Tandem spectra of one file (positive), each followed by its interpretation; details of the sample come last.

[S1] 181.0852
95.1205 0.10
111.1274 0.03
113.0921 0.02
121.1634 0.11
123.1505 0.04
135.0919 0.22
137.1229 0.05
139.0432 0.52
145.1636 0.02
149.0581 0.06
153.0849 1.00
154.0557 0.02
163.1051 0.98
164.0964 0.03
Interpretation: Ion formula probably C10H13O3+. This scan alone may not settle the call. Some main peaks are unassigned, so the spectrum may be mixed. Eluted at 678 s.

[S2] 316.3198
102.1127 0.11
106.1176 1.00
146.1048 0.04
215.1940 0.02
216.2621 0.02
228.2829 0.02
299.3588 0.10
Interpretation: Ion formula probably C19H42NO2+. This scan alone may not settle the call. Some main peaks are unassigned, so the spectrum may be mixed. Eluted at 678 s.

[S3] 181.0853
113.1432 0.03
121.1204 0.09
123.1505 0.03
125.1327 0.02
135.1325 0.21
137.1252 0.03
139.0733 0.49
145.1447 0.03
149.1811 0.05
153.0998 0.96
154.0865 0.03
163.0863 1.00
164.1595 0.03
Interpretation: Ion formula probably C10H13O3+. This scan alone may not settle the call. Some main peaks are unassigned, so the spectrum may be mixed. Eluted at 679 s.

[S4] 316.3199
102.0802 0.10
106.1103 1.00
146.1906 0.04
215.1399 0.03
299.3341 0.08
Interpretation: Ion formula probably C19H42NO2+. This scan alone may not settle the call. Some main peaks are unassigned, so the spectrum may be mixed. Eluted at 679 s.

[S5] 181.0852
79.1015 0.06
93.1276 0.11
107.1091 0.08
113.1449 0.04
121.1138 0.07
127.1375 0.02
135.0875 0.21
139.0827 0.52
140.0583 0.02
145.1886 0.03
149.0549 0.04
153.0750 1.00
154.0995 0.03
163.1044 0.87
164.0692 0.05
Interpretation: Ion formula probably C10H13O3+. This scan alone may not settle the call. Some main peaks are unassigned, so the spectrum may be mixed. Eluted at 680 s.

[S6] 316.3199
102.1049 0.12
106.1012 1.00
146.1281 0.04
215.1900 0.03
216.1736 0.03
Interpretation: Ion formula probably C19H42NO2+. This scan alone may not settle the call. Some main peaks are unassigned, so the spectrum may be mixed. Eluted at 680 s.

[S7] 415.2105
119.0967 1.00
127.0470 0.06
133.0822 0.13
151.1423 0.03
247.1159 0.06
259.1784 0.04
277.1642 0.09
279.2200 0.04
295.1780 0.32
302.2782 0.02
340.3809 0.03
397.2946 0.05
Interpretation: Ion formula probably C22H32NaO6+. This scan alone may not settle the call. Some main peaks are unassigned, so the spectrum may be mixed. Eluted at 680 s.

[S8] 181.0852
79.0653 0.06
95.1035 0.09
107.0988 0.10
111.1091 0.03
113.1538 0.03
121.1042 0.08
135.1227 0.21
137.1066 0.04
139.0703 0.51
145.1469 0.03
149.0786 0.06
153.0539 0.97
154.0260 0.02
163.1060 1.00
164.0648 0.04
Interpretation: Ion formula probably C10H13O3+. This scan alone may not settle the call. Some main peaks are unassigned, so the spectrum may be mixed. Eluted at 680 s.

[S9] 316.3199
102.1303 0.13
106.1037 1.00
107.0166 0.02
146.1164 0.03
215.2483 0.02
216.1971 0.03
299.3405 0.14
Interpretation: Ion formula probably C19H42NO2+. This scan alone may not settle the call. Some main peaks are unassigned, so the spectrum may be mixed. Eluted at 681 s.

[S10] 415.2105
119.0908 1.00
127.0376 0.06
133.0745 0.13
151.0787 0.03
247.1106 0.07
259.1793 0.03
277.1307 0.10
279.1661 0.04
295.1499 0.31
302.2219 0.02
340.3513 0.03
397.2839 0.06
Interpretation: Ion formula probably C24H31O6+. This scan alone may not settle the call. Eluted at 681 s.

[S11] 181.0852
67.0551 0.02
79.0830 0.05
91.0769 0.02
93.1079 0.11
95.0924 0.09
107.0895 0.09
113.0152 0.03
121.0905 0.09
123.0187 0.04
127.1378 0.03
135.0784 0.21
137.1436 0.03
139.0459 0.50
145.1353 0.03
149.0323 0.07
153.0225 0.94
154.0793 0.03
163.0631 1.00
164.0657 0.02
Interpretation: Ion formula probably C10H13O3+. This scan alone may not settle the call. Some main peaks are unassigned, so the spectrum may be mixed. Eluted at 681 s.

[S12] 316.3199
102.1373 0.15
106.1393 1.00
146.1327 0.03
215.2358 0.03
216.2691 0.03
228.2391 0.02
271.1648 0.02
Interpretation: Ion formula probably C19H42NO2+. This scan alone may not settle the call. Some main peaks are unassigned, so the spectrum may be mixed. Eluted at 681 s.

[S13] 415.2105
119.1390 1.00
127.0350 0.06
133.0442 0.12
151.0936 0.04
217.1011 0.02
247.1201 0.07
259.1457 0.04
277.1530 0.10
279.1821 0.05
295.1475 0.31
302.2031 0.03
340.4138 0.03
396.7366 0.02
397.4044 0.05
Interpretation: Ion formula probably C22H32NaO6+. This scan alone may not settle the call. Some main peaks are unassigned, so the spectrum may be mixed. Eluted at 682 s.

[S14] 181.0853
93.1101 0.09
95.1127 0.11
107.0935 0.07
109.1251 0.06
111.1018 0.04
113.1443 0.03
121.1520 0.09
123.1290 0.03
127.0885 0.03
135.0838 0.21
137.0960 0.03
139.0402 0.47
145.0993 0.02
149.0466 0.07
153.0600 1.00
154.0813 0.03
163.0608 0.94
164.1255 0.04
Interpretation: Ion formula probably C10H13O3+. This scan alone may not settle the call. Some main peaks are unassigned, so the spectrum may be mixed. Eluted at 682 s.

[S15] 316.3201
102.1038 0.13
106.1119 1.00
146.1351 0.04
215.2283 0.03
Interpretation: Ion formula probably C19H42NO2+. This scan alone may not settle the call. Some main peaks are unassigned, so the spectrum may be mixed. Eluted at 682 s.

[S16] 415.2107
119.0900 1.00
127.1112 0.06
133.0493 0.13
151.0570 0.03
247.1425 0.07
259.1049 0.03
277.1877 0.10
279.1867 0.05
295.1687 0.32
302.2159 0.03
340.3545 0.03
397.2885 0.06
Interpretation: Ion formula probably C24H31O6+. This scan alone may not settle the call. Eluted at 682 s.

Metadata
Source: Homo sapiens
Instrument: LTQ Orbitrap Velos (Thermo Scientific)
Run details: material: maternal plasma
Data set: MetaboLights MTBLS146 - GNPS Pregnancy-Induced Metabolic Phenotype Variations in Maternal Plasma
Tags: Homo sapiens
